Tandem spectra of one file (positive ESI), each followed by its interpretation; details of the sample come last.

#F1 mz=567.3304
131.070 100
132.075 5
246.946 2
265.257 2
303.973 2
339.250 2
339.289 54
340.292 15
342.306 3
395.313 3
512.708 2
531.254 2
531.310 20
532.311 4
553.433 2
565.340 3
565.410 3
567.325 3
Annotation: Best ion formula, uncertain: C27H52O10P+. This ion alone may not settle the call. Estimated probability 0.74. It comes off at 9.1 min.
Peak formulas, by exact mass: 131.070: C6H11O3+; 339.289: C21H39O3+; 531.310: C27H48O8P+; 567.325: C27H52O10P+ (precursor)

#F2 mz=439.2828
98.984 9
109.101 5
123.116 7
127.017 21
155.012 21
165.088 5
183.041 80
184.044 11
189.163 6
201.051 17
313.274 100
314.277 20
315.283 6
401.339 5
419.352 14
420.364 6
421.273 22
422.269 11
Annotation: Ion C21H44O7P+, likely [M+H]+ of C21H43O7P; structure open. This scan alone may not settle the call. Estimated probability 0.79. It comes off at 9.1 min.
Ranked candidates for C21H43O7P [M+H]+: 0.31 CCCCCCCCCCCCCCCC(=O)OCC(O)COP(=O)(O)OCC; 0.13 CCCCCCCCCCCCCCCC(=O)OCC(O)COP(=O)(OC)OC; 0.56 other
Peak formulas, by exact mass: 98.984: H4O4P+; 109.101: C8H13+; 123.116: C9H15+; 183.041: C5H12O5P+; 189.163: C14H21+; 313.274: C19H37O3+

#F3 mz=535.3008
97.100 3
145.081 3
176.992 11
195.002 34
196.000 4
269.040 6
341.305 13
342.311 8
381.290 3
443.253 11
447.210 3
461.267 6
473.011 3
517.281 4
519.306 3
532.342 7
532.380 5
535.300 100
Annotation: A weak lead: LPG 18:0, C24H49O9P, [M+Na]+. Estimated probability 0.58. It comes off at 9.1 min.
Peak formulas, by exact mass: 97.100: C7H13+; 176.992: C3H7NaO5P+; 195.002: C3H9NaO6P+; 269.040: C6H15NaO8P+; 341.305: C21H41O3+; 443.253: C21H41NaO6P+; 447.210: C19H37NaO8P+; 461.267: C23H42O7P+; 535.300: C24H49NaO9P+ (precursor)

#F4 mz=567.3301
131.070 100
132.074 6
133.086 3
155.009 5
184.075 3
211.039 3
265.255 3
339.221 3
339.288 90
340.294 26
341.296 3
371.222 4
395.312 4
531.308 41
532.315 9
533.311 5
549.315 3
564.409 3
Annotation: Best ion formula, uncertain: C27H52O10P+. This ion alone may not settle the call. Estimated probability 0.78. It comes off at 9.1 min.
Peak formulas, by exact mass: 131.070: C6H11O3+; 339.288: C21H39O3+; 531.308: C27H48O8P+

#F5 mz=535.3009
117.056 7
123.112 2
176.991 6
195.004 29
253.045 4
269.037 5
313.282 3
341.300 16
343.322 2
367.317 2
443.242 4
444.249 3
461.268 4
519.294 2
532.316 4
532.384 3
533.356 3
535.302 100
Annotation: Best ion formula, uncertain: C24H49NaO9P+. This scan alone may not settle the call. It comes off at 9.1 min.

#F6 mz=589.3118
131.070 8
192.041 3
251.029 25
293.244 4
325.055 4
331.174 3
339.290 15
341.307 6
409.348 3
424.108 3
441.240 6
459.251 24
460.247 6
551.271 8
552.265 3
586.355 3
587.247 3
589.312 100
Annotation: Best ion formula, uncertain: C27H51NaO10P+. This scan alone may not settle the call. Estimated probability 0.79. It comes off at 9.1 min.
Peak formulas, by exact mass: 131.070: C6H11O3+; 192.041: C10H8O4+•; 251.029: C6H13NaO7P+; 293.244: C17H34NaO2+; 339.290: C21H39O3+; 459.251: C23H40O7P+; 589.312: C27H51NaO10P+ (precursor)

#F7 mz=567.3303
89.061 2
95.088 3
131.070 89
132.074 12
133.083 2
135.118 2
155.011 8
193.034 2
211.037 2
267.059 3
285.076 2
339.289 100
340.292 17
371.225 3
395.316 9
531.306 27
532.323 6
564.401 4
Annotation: Best ion formula, uncertain: C27H52O10P+. This ion alone may not settle the call. Estimated probability 0.78. It comes off at 9.1 min.
Peak formulas, by exact mass: 131.070: C6H11O3+; 339.289: C21H39O3+; 395.316: C24H43O4+; 531.306: C27H48O8P+

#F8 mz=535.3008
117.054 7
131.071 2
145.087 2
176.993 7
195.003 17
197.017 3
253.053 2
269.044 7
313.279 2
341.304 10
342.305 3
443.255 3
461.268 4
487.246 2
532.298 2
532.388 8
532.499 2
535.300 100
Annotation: A weak lead: LPG 18:0, C24H49O9P, [M+Na]+. Estimated probability 0.58. It comes off at 9.1 min.
Peak formulas, by exact mass: 117.054: C5H9O3+; 145.087: C7H13O3+; 176.993: C3H7NaO5P+; 195.003: C3H9NaO6P+; 341.304: C21H41O3+; 443.255: C23H40O6P+; 461.268: C23H42O7P+

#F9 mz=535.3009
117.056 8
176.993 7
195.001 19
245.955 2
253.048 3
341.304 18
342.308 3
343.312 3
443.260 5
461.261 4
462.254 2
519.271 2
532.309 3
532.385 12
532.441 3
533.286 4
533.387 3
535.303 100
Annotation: Best ion formula, uncertain: C24H49NaO9P+. It comes off at 9.1 min.

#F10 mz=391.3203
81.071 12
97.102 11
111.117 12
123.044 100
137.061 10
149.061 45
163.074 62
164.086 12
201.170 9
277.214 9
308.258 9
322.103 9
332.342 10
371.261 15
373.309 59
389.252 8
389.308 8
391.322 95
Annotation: Best ion formula, uncertain: C25H43O3+. Estimated probability 0.89. It comes off at 9.1 min.
Peak formulas, by exact mass: 111.117: C8H15+; 123.044: C7H7O2+; 373.309: C25H41O2+; 391.322: C25H43O3+ (precursor)

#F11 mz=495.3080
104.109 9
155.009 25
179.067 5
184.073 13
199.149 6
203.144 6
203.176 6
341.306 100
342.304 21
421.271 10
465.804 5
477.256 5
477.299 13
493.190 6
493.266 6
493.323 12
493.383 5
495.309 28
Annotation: Best ion formula, uncertain: C24H48O8P+. Estimated probability 0.75. It comes off at 9.1 min.
Peak formulas, by exact mass: 184.073: C9H12O4+•; 341.306: C21H41O3+; 421.271: C21H42O6P+; 477.299: C24H46O7P+; 495.309: C24H48O8P+ (precursor)

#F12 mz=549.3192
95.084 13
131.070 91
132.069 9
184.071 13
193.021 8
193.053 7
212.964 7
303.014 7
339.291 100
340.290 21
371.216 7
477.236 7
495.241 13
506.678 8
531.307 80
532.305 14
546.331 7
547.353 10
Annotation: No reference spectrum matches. No formula scored well. Mass differences fit H2O to 531.307. It comes off at 9.2 min.

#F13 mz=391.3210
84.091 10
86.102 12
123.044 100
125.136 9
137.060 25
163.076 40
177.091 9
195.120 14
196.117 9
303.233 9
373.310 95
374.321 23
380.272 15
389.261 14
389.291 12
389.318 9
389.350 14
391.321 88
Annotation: Best ion formula, uncertain: C25H43O3+. Estimated probability 0.83. It comes off at 9.2 min.
Peak formulas, by exact mass: 123.044: C7H7O2+; 137.060: C8H9O2+; 177.091: C11H13O2+; 373.310: C25H41O2+; 391.321: C25H43O3+ (precursor)

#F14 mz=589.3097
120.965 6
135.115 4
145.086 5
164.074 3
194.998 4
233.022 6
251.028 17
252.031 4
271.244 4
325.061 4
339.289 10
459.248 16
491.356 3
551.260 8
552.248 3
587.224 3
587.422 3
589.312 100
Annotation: Best ion formula, uncertain: C27H51NaO10P+. It comes off at 9.2 min.

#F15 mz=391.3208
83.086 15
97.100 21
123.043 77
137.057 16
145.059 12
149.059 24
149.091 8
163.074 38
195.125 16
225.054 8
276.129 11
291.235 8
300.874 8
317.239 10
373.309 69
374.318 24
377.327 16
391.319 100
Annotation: Best ion formula, uncertain: C25H43O3+. It comes off at 9.2 min.

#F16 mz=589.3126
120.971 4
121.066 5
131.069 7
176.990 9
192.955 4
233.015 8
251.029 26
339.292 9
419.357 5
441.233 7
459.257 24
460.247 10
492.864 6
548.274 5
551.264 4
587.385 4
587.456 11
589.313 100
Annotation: Best ion formula, uncertain: C27H51NaO10P+. This scan alone may not settle the call. It comes off at 9.2 min.

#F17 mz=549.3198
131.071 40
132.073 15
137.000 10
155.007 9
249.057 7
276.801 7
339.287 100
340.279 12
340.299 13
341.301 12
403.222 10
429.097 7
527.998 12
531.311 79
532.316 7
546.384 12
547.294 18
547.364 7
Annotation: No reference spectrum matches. No formula scored well. Mass differences fit H2O to 531.311. Low-mass fragments fit 131.071 C6H11O3+. It comes off at 9.2 min.

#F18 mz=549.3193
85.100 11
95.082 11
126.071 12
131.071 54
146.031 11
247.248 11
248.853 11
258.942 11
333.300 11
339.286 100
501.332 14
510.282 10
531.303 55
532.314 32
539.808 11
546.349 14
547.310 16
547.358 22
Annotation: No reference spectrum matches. No formula scored well. Low-mass fragments fit 131.071 C6H11O3+. It comes off at 9.2 min.

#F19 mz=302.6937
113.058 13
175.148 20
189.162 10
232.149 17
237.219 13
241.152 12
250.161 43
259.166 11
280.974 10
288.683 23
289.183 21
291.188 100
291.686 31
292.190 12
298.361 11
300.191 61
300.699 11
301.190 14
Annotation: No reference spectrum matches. No formula scored well. It comes off at 9.2 min.

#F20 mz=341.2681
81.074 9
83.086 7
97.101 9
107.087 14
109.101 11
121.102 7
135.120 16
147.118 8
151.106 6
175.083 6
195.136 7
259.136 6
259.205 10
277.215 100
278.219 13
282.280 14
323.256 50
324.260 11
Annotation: Best ion formula, uncertain: C20H37O4+. This scan alone may not settle the call. It comes off at 9.2 min.

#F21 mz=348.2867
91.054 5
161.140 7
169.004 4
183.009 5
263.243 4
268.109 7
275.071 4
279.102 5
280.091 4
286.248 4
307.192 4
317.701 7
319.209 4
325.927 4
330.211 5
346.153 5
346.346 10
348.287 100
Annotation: The ion is C20H39NNaO2+. This ion alone may not settle the call. It comes off at 9.2 min.

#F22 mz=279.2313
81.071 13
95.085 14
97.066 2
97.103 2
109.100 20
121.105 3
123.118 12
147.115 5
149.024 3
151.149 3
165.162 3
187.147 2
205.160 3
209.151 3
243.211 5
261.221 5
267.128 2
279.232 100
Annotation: The ion is C18H31O2+. This scan alone may not settle the call. It comes off at 9.3 min.

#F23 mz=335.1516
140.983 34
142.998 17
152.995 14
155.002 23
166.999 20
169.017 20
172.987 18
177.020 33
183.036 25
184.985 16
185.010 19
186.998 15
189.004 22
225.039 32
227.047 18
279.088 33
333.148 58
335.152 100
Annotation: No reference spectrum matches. No formula scored well. Mass differences fit C4H8 to 279.088. It comes off at 9.3 min.

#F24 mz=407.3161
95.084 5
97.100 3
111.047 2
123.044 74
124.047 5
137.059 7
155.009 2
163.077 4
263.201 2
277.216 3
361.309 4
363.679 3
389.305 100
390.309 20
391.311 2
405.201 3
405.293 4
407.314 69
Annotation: The ion is C25H43O4+. This scan alone may not settle the call. Estimated probability 0.96. It comes off at 9.3 min.
Peak formulas, by exact mass: 123.044: C7H7O2+; 361.309: C24H41O2+; 389.305: C25H41O3+; 407.314: C25H43O4+ (precursor)

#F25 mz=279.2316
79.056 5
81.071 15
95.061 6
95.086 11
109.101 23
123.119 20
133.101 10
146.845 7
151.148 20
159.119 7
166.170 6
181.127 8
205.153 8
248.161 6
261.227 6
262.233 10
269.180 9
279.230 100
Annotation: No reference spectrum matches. No formula scored well. Low-mass fragments fit 151.148 C11H19+, 133.101 C10H13+, 109.101 C8H13+, 95.086 C7H11+. It comes off at 9.3 min.

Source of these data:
Source: Mus musculus
MS platform: maXis
Preparation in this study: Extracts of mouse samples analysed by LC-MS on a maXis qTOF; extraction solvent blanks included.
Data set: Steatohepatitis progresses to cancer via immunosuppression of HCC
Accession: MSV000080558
